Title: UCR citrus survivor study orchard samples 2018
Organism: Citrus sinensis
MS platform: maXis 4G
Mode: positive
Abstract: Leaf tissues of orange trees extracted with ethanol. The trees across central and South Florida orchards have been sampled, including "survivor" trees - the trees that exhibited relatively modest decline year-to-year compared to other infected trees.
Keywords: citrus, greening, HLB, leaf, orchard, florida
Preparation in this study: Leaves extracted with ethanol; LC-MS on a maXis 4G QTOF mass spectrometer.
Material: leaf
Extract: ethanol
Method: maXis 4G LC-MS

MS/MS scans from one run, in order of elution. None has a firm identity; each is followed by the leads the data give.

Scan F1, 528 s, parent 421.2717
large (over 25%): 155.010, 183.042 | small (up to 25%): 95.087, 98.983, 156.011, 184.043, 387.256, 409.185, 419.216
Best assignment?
Tentative composition C21H42O6P+. A better scan would help confirm this.
Ranked candidates for C21H41O6P [M+H]+: CCCCCCCCCCCCCCCC(=O)OC=CCOP(=O)(O)OCC: 0.15; CCCCCCCC=CCCCCCCCCC1OCC(COP(=O)(O)O)O1: 0.09; CPA(18:0/0:0), CCCCCCCCCCCCCCCCCC(=O)OCC1COP(=O)(O)O1: 0.08; CCCCCCCCC=CCCCCCCCC1OCC(COP(=O)(O)O)O1: 0.05; something else: 0.63
Peak formulas, by exact mass: 155.010 C3H8O5P+; 183.042 C5H12O5P+

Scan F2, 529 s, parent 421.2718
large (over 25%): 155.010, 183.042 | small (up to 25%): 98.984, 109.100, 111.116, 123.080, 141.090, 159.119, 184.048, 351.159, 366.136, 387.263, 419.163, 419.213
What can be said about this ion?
Tentative composition C21H42O6P+. A better scan would help confirm this.
Ranked candidates for C21H41O6P [M+H]+: CCCCCCCCCCCCCCCC(=O)OC=CCOP(=O)(O)OCC: 0.15; CCCCCCCC=CCCCCCCCCC1OCC(COP(=O)(O)O)O1: 0.09; CPA(18:0/0:0), CCCCCCCCCCCCCCCCCC(=O)OCC1COP(=O)(O)O1: 0.08; CCCCCCCCC=CCCCCCCCC1OCC(COP(=O)(O)O)O1: 0.05; something else: 0.63
Peak formulas, by exact mass: 98.984 H4O4P+; 109.100 C8H13+; 123.080 C8H11O+; 155.010 C3H8O5P+; 183.042 C5H12O5P+

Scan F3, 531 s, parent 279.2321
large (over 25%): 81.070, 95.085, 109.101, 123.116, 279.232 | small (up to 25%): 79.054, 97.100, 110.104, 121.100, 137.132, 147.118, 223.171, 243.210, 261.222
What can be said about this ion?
Likely the lipid FA 18:3 (C18H30O2, [M+H]+).
Peak formulas, by exact mass: 79.054 C6H7+; 81.070 C6H9+; 95.085 C7H11+; 109.101 C8H13+; 137.132 C10H17+; 243.210 C18H27+; 261.222 C18H29O+; 279.232 C18H31O2+ (precursor)

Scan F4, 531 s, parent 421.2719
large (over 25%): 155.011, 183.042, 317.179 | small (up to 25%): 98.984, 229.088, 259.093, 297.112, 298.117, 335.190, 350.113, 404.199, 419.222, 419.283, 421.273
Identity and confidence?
Tentative composition C21H42O6P+.
Ranked candidates for C21H41O6P [M+H]+: CCCCCCCC=CCCCCCCCCC1OCC(COP(=O)(O)O)O1: 0.14; CCCCCCCCC=CCCCCCCCC1OCC(COP(=O)(O)O)O1: 0.10; CPA(18:0/0:0), CCCCCCCCCCCCCCCCCC(=O)OCC1COP(=O)(O)O1: 0.08; CCCCCCCCCCCCCCCC(=O)OC=CCOP(=O)(O)OCC: 0.04; something else: 0.64
Peak formulas, by exact mass: 98.984 H4O4P+; 155.011 C3H8O5P+; 183.042 C5H12O5P+; 421.273 C21H42O6P+ (precursor)

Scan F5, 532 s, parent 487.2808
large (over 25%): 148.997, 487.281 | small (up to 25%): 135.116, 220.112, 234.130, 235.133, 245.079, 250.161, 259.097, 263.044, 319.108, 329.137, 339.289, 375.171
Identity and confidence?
[M+Na]+ of C23H45O7P; a weak lead is CCCCCCCCC=CCCCCCCCC(=O)OCC(O)COP(=O)(O)OCC or something close to it. A better scan would help confirm this.
Ranked candidates for C23H45O7P [M+Na]+: CCCCCCCCC=CCCCCCCCC(=O)OCC(O)COP(=O)(O)OCC: 0.37; CCCCCCCCC=CCCCCCCCC(=O)OCC(O)COP(=O)(OC)OC: 0.20; something else: 0.43
Peak formulas, by exact mass: 148.997 C2H7NaO4P+; 235.133 C14H19O3+; 339.289 C21H39O3+; 487.281 C23H45NaO7P+ (precursor)

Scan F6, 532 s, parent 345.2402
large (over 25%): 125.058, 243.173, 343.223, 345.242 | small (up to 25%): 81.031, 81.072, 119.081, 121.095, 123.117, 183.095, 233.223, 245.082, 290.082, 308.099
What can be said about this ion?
Tentative composition C20H34NaO3+.

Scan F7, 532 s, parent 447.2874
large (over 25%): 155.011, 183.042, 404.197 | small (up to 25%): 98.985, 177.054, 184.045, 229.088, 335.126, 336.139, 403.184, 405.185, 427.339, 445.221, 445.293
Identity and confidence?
Tentative composition C23H44O6P+.
Peak formulas, by exact mass: 98.985 H4O4P+; 155.011 C3H8O5P+; 177.054 C10H9O3+; 183.042 C5H12O5P+

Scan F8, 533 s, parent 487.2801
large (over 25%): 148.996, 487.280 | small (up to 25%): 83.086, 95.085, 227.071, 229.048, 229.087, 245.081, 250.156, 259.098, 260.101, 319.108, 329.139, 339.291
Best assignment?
C23H45NaO7P+; most likely C23H45O7P as [M+Na]+. No structure assigned. Likely class: Glycerophospholipids. A better scan would help confirm this.
Ranked candidates for C23H45O7P [M+Na]+: CCCCCCCCC=CCCCCCCCC(=O)OCC(O)COP(=O)(O)OCC: 0.37; CCCCCCCCC=CCCCCCCCC(=O)OCC(O)COP(=O)(OC)OC: 0.20; something else: 0.43
Peak formulas, by exact mass: 83.086 C6H11+; 95.085 C7H11+; 148.996 C2H7NaO4P+; 250.156 C15H22O3+•; 339.291 C21H39O3+; 487.280 C23H45NaO7P+ (precursor)

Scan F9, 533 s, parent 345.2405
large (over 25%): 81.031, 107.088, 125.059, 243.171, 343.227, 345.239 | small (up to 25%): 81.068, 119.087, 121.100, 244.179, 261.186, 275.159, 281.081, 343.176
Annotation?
Tentative composition C20H34NaO3+. A better scan would help confirm this.
Peak formulas, by exact mass: 81.031 C3H6NaO+; 121.100 C9H13+; 243.171 C15H24NaO+; 261.186 C17H25O2+; 345.239 C20H34NaO3+ (precursor)

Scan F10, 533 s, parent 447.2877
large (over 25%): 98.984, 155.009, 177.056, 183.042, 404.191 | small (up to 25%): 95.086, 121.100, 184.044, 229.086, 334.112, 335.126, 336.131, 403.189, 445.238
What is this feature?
Tentative composition C25H39N2O5+. A better scan would help confirm this.

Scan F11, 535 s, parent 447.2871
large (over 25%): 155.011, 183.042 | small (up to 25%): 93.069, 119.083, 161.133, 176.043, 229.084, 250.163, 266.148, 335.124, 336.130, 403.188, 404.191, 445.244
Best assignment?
Tentative composition C23H44O6P+.
Peak formulas, by exact mass: 93.069 C7H9+; 155.011 C3H8O5P+; 161.133 C12H17+; 183.042 C5H12O5P+; 229.084 C7H18O6P+

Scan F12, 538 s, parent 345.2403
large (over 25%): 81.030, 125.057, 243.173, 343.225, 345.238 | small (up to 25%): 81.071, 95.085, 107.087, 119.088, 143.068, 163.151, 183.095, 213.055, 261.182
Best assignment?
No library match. Candidate ion formulas, none certain: C20H34NaO3+ (56% of fragment height). Fragments with one fitting formula: 81.071 C6H9+.

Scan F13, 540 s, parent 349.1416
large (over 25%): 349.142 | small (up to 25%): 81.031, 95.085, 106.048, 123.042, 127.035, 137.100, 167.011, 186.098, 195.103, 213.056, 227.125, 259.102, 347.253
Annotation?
Ion formula C20H22NaO4+; adduct and structure open. This ion alone may not settle the call.

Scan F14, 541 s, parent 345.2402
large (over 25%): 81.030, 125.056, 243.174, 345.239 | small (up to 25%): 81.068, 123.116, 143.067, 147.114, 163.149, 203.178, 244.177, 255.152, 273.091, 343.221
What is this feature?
C20H34NaO3+; most likely C20H34O3 as [M+Na]+. No structure assigned.
Ranked candidates for C20H34O3 [M+Na]+: CC(C)CC(=O)OC1CC2(C)OC(C)(C)C1CC1C(C)CCC12: 0.11; CC1=CCC2(C)CCC(O)(C(C)C)C2C(OC(=O)CC(C)C)C1: 0.05; CCC(C)C(=O)OC(C)(C)C12CC3CC(C1)C(C(C)(C)O)(C3)C2: 0.04; something else: 0.80
Peak formulas, by exact mass: 81.030 C3H6NaO+; 125.056 C5H10NaO2+; 163.149 C12H19+; 203.178 C15H23+; 243.174 C17H23O+; 345.239 C20H34NaO3+ (precursor)

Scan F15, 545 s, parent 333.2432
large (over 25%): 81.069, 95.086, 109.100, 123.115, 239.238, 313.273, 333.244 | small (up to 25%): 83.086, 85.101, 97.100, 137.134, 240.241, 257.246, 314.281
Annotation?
Ion formula C21H33O3+; adduct and structure open. A better scan would help confirm this.

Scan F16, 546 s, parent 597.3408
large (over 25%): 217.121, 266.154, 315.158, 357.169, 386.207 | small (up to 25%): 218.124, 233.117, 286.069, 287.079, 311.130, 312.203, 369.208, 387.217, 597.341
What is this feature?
Tentative composition C33H50NaO8+.
Peak formulas, by exact mass: 217.121 C12H18NaO2+; 233.117 C14H17O3+; 369.208 C23H29O4+; 387.217 C23H31O5+; 597.341 C33H50NaO8+ (precursor)

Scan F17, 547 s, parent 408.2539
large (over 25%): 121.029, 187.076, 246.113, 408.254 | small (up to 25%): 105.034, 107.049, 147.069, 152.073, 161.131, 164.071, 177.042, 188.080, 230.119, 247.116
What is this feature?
Tentative composition C26H34NO3+. A better scan would help confirm this.
Peak formulas, by exact mass: 105.034 C7H5O+; 107.049 C7H7O+; 121.029 C7H5O2+; 164.071 C9H10NO2+; 187.076 C12H11O2+; 246.113 C14H16NO3+; 408.254 C26H34NO3+ (precursor)

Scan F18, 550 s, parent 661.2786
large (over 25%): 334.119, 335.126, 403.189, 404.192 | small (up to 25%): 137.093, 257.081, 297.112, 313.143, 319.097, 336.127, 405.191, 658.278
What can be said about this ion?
C39H42NaO8+; most likely C39H42O8 as [M+Na]+. No structure assigned.
Peak formulas, by exact mass: 257.081 C15H13O4+; 313.143 C19H21O4+; 319.097 C20H15O4+

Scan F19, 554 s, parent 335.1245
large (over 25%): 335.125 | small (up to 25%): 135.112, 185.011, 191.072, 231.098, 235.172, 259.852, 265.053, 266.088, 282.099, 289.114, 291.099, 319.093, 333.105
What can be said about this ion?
Tentative composition C19H20NaO4+. This ion alone may not settle the call.

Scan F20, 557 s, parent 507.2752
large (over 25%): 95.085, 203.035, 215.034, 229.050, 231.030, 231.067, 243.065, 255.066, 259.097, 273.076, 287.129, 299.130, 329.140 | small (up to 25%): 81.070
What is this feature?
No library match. No confident formula. Fragments with one fitting formula: 95.085 C7H11+, 81.070 C6H9+.

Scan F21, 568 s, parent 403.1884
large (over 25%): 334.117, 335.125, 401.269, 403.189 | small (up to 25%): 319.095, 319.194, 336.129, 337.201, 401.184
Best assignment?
C24H28NaO4+; most likely C24H28O4 as [M+Na]+. No structure assigned.
Ranked candidates for C24H28O4 [M+Na]+: Ponfolin, C=CC(C)(C)Oc1c2c(c(C(C)(C)C=C)c3oc(=O)ccc13)OC(C)(C)C=C2: 0.14; something else: 0.86
Peak formulas, by exact mass: 319.095 C18H16NaO4+; 334.117 C19H19NaO4+•; 335.125 C19H20NaO4+

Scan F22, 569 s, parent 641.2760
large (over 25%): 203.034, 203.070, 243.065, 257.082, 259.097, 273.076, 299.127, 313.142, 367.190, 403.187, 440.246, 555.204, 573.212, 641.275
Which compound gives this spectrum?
[M+H]+ of C38H40O9; a weak lead is furobinordentatin, C=CC(C)(C)c1c2c(c(O)c3ccc(=O)oc13)C1OC3c4c(c(C(C)(C)C=C)c5oc(=O)ccc5c4O)OC(C)(C)C3C1C(C)(C)O2 or something close to it.
Ranked candidates for C38H40O9 [M+H]+: furobinordentatin, C=CC(C)(C)c1c2c(c(O)c3ccc(=O)oc13)C1OC3c4c(c(C(C)(C)C=C)c5oc(=O)ccc5c4O)OC(C)(C)C3C1C(C)(C)O2: 0.40; something else: 0.60
Peak formulas, by exact mass: 203.034 C11H7O4+; 203.070 C12H11O3+; 243.065 C14H11O4+; 259.097 C15H15O4+; 273.076 C15H13O5+; 299.127 C18H19O4+; 313.142 C19H21O4+; 367.190 C23H27O4+; 573.212 C33H33O9+; 641.275 C38H41O9+ (precursor)

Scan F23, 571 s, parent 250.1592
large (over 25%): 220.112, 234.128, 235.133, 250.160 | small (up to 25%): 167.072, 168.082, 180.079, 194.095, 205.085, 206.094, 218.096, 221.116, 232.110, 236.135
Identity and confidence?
Tentative composition C18H20N+. A better scan would help confirm this.
Ranked candidates for C18H19N [M+H]+: 2,2,4-trimethyl-6-phenyl-1H-quinoline, CC1=CC(C)(C)Nc2ccc(-c3ccccc3)cc21: 0.10; 3-ethyl-2-propylbenzo[h]quinoline, CCCc1nc2c(ccc3ccccc32)cc1CC: 0.05; 1-methyl-5-[(E)-1-phenylprop-1-en-2-yl]-2,3-dihydroindole, CC(=Cc1ccccc1)c1ccc2c(c1)CCN2C: 0.04; something else: 0.81
Peak formulas, by exact mass: 220.112 C16H14N+; 234.128 C17H16N+; 250.160 C18H20N+ (precursor)

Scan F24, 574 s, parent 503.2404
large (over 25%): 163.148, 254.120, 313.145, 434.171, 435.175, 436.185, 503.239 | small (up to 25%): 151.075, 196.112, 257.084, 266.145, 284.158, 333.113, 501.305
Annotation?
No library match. No confident formula. Fragments with one fitting formula: 163.148 C12H19+.

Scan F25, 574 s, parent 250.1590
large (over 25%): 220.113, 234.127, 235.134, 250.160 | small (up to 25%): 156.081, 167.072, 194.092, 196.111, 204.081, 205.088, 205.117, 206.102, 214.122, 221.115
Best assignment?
Ion formula C18H20N+; adduct and structure open. A better scan would help confirm this.

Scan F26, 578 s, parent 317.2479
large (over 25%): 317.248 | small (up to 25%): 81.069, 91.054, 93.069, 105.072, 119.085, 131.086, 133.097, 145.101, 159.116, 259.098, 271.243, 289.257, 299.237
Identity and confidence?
Ion formula C21H33O2+; adduct and structure open.

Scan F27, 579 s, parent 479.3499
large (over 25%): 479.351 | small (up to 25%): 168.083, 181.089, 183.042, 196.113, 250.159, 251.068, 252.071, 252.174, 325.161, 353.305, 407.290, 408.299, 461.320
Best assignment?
Tentative composition C30H48NaO3+. A better scan would help confirm this.

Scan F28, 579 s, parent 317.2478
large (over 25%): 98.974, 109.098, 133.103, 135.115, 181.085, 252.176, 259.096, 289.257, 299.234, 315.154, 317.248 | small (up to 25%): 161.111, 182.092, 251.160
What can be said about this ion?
Tentative composition C21H33O2+. Some main peaks are unassigned, so the spectrum may be mixed.

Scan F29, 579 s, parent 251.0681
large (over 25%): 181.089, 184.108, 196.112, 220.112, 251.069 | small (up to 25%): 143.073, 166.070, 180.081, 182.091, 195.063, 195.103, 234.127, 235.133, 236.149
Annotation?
Ion formula C14H12NaO3+; adduct and structure open. This ion alone may not settle the call. Some main peaks are unassigned, so the spectrum may be mixed.
